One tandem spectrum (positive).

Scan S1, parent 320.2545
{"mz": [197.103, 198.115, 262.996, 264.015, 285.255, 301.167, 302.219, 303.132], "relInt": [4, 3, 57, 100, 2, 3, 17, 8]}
Composition C18H35NNaO2+; not identified further. Another ion of the same compound would help confirm this. Retention 936 s.

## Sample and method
Source: Homo sapiens
Mass spectrometer: LTQ Orbitrap Velos
Material: Calu-3 2B4 cells
Treatment: MERS-CoV delta35 mutant infection
Method: lipidomics, positive mode
Time: 18 hours
Dataset: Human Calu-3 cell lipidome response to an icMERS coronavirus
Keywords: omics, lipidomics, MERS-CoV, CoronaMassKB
